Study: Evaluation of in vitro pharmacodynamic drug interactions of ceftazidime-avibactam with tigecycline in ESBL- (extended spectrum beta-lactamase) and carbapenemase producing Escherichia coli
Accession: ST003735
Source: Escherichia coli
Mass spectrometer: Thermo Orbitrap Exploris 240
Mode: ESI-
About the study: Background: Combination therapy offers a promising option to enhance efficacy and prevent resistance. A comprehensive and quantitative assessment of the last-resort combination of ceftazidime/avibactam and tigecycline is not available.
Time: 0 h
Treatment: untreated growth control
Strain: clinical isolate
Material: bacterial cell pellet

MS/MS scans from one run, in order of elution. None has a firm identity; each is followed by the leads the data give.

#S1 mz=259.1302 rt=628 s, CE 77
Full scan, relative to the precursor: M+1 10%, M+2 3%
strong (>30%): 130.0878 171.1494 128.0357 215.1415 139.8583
Tentative composition C11H19N2O5-. This scan alone may not settle the call.

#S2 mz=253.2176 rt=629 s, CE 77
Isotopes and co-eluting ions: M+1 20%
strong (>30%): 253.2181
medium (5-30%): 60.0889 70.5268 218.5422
Ion formula C16H29O2-; adduct and structure open. This scan alone may not settle the call.

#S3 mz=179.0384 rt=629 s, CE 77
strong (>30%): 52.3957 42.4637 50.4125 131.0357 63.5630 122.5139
Tentative composition C6H11O4S-. This scan alone may not settle the call. Much of the strong signal is not assigned to this ion.

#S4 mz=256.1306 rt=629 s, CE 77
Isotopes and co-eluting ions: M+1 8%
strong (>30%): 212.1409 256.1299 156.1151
Ion C11H18N3O4-, likely [M-H]- of C11H19N3O4; structure open.
Annotated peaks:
  156.1151 = C7H14N3O-
  212.1409 = C10H18N3O2- loss of CO2
  256.1299 = precursor

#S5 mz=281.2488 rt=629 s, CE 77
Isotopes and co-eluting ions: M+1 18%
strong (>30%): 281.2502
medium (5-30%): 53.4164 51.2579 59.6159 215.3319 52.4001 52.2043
Ion formula C18H33O2-; adduct and structure open. This scan alone may not settle the call.

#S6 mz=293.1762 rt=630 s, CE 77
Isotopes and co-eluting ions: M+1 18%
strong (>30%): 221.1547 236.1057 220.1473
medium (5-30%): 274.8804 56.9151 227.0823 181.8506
Ranked ion formulas (unconfirmed): C17H25O4- (65% of fragment height). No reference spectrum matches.

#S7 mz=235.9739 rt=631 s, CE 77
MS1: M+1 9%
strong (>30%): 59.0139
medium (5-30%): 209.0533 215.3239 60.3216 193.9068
Reads as inorganic or metal-containing ion. This scan alone may not settle the call.

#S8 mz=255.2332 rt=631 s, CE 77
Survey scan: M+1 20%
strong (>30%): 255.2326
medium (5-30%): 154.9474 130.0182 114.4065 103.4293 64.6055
Ion formula C16H31O2-; adduct and structure open. This scan alone may not settle the call.
